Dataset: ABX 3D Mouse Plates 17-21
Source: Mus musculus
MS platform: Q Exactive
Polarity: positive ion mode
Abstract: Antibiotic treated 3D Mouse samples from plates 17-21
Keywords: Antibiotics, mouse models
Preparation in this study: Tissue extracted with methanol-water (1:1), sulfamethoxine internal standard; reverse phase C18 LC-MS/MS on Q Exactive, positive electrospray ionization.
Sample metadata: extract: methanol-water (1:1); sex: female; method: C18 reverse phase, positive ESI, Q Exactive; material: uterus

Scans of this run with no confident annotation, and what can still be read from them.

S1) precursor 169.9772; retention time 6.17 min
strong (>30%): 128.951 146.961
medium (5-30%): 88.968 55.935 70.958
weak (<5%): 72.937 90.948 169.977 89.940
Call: Reads as inorganic or metal-containing ion.

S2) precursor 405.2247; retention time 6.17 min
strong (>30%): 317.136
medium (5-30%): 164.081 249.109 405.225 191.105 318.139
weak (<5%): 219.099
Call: Tentative composition C21H34NaO6+.
Peak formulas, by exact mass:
  191.105: C10H16NaO2+
  249.109: C12H18NaO4+
  317.136: C16H22NaO5+ (loss of C5H12O)
  405.225: precursor

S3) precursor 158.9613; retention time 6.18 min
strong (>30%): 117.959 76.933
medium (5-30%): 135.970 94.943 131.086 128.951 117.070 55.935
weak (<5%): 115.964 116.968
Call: Reads as inorganic or metal-containing ion.

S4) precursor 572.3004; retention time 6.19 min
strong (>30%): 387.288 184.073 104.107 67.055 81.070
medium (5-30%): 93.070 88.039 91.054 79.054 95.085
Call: Tentatively the lipid LPS 22:5 (C28H46NO9P, [M+H]+).
Peak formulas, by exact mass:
  67.055: C5H7+
  79.054: C6H7+
  81.070: C6H9+
  88.039: C3H6NO2+
  91.054: C7H7+
  93.070: C7H9+
  95.085: C7H11+
  104.107: C5H14NO+
  184.073: C5H15NO4P+
  387.288: C25H39O3+

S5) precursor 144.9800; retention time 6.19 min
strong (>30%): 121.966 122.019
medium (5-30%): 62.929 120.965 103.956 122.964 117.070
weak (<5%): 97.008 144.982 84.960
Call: Reads as inorganic or metal-containing ion.

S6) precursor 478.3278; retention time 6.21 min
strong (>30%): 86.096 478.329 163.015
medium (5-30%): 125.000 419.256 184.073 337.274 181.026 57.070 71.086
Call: Tentatively the lipid LPC 16:0 (C24H50NO7P, [M+H-H2O]+).
Peak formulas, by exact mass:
  57.070: C4H9+
  71.086: C5H11+
  86.096: C5H12N+
  125.000: C2H6O4P+
  163.015: C5H8O4P+
  181.026: C5H10O5P+
  184.073: C5H15NO4P+
  337.274: C21H37O3+
  419.256: C21H40O6P+ (loss of C3H9N)
  478.329: precursor

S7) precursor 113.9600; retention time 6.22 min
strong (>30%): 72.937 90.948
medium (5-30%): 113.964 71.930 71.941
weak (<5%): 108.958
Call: Reads as inorganic or metal-containing ion.

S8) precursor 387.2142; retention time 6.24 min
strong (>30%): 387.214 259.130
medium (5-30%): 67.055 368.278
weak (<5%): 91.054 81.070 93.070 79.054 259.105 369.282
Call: Tentative composition C21H32NaO5+.
Peak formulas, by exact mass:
  67.055: C5H7+
  79.054: C6H7+
  81.070: C6H9+
  91.054: C7H7+
  93.070: C7H9+
  259.130: C14H20NaO3+
  387.214: precursor

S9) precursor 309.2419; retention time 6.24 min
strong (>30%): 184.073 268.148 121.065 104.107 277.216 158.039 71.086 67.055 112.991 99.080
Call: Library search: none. No confident formula. Mass differences fit CH4O to 277.216. Small ions: 121.065 C8H9O+, 104.107 C5H14NO+, 99.080 C6H11O+, 71.086 C5H11+, 67.055 C5H7+.

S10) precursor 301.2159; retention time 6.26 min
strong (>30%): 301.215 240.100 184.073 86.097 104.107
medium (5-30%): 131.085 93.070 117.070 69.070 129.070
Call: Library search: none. No confident formula. Small ions: 131.085 C10H11+, 129.070 C10H9+, 117.070 C9H9+, 93.070 C7H9+, 86.097 C5H12N+, 69.070 C5H9+.

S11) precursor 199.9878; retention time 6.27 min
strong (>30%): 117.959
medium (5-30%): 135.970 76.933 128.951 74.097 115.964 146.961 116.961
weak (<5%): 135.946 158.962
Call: Reads as inorganic or metal-containing ion.

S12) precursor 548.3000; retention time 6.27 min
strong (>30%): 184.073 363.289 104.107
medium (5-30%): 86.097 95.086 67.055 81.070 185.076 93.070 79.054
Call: Tentatively the lipid LPS 20:3 (C26H46NO9P, [M+H]+).
Peak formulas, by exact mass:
  67.055: C5H7+
  79.054: C6H7+
  81.070: C6H9+
  86.097: C5H12N+
  93.070: C7H9+
  95.086: C7H11+
  104.107: C5H14NO+
  184.073: C5H15NO4P+
  363.289: C23H39O3+

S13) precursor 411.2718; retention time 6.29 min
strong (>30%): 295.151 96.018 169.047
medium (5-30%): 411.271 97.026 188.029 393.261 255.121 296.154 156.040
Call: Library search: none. Candidate ion formulas, none certain: C21H40NaO6+ (score 0.51, explains 94%). If right, neutral C21H40O6, [M+Na]+. If C21H40NaO6+: assigned ions: 393.261 C21H38NaO5+, 295.151 C14H24NaO5+, 255.121 C11H20NaO5+, 169.047 C6H10NaO4+, 97.026 C3H6NaO2+. Mass differences fit H2O to 393.261.

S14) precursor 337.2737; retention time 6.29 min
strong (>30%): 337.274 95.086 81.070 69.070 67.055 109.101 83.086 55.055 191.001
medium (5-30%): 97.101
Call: Tentatively the lipid MG 18:2 (C21H38O4, [M+H-H2O]+).
Peak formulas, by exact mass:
  55.055: C4H7+
  67.055: C5H7+
  69.070: C5H9+
  81.070: C6H9+
  83.086: C6H11+
  95.086: C7H11+
  97.101: C7H13+
  109.101: C8H13+
  337.274: precursor

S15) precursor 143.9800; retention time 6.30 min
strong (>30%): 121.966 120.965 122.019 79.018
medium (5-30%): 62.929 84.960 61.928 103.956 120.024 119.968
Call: Reads as inorganic or metal-containing ion.

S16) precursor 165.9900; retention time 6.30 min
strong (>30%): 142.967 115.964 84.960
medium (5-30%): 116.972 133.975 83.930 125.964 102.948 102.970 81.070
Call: Reads as inorganic or metal-containing ion.

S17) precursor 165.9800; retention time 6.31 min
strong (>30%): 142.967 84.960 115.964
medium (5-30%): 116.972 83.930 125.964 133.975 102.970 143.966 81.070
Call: Reads as inorganic or metal-containing ion.

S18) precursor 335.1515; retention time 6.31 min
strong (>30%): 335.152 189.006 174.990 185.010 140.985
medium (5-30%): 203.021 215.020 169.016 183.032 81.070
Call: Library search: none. No confident formula. Small ions: 81.070 C6H9+.

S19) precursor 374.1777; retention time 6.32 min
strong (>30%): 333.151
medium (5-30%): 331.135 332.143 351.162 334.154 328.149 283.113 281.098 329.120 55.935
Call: Reads as metal adduct ion.

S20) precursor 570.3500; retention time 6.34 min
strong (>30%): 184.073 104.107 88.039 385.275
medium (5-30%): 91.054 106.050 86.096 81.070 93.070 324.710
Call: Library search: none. No confident formula. Small ions: 106.050 C3H8NO3+, 104.107 C5H14NO+, 93.070 C7H9+, 91.054 C7H7+, 88.039 C3H6NO2+, 86.096 C5H12N+, 81.070 C6H9+.

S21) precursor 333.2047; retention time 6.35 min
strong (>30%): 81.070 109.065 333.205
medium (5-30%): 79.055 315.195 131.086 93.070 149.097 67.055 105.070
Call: Tentative composition C18H30NaO4+. A better scan would help confirm this.
Peak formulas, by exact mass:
  67.055: C5H7+
  79.055: C6H7+
  81.070: C6H9+
  93.070: C7H9+
  105.070: C8H9+
  109.065: C7H9O+
  131.086: C10H11+
  149.097: C10H13O+
  333.205: precursor

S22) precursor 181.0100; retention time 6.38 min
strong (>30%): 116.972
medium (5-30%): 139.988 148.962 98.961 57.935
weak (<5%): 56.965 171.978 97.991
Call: Reads as inorganic or metal-containing ion.

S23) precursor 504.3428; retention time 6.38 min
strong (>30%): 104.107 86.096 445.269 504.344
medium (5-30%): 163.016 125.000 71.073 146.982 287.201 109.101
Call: Probably LPC O-16:0, C24H52NO6P, as [M+Na]+. Another ion of the same compound would help confirm this.
Peak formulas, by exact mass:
  86.096: C5H12N+
  104.107: C5H14NO+
  109.101: C8H13+
  146.982: C2H5NaO4P+
  445.269: C21H43NaO6P+ (loss of C3H9N)
  504.344: precursor

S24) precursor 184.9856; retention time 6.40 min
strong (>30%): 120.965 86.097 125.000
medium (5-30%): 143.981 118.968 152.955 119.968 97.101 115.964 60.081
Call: Reads as inorganic or metal-containing ion. A better scan would help confirm this.

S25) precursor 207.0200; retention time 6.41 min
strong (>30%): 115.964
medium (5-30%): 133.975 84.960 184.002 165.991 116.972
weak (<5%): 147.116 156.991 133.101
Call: Reads as inorganic or metal-containing ion. A better scan would help confirm this.

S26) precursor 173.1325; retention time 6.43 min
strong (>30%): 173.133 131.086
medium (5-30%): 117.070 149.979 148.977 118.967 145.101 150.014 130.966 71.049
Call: Composition C13H17+; not identified further. A better scan would help confirm this.
Peak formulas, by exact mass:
  117.070: C9H9+ (loss of C4H8)
  131.086: C10H11+ (loss of C3H6)
  145.101: C11H13+ (loss of C2H4)
  173.133: precursor

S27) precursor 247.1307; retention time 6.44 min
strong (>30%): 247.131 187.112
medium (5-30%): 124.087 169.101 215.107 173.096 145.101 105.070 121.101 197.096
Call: Ion C13H20NaO3+, likely [M+Na]+ of C13H20O3; structure open. Another ion of the same compound would help confirm this.
Peak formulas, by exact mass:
  105.070: C8H9+
  121.101: C9H13+
  145.101: C11H13+
  169.101: C13H13+ (loss of H7NaO3)
  173.096: C12H13O+ (loss of CH7NaO2)
  187.112: C13H15O+ (loss of H5NaO2)
  247.131: precursor

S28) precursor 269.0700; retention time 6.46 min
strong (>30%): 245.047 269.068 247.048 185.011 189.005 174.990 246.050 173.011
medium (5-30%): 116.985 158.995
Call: Reads as metal adduct ion.

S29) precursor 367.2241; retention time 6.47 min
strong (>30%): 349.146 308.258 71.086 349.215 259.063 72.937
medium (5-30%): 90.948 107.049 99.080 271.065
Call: Tentative composition C22H32NaO3+. A better scan would help confirm this.

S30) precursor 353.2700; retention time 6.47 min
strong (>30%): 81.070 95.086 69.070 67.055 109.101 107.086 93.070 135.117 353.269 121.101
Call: Tentatively the lipid MG 18:2;O (C21H38O5, [M+H-H2O]+).
Peak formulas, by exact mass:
  67.055: C5H7+
  69.070: C5H9+
  81.070: C6H9+
  93.070: C7H9+
  95.086: C7H11+
  107.086: C8H11+
  109.101: C8H13+
  121.101: C9H13+
  135.117: C10H15+
  353.269: precursor
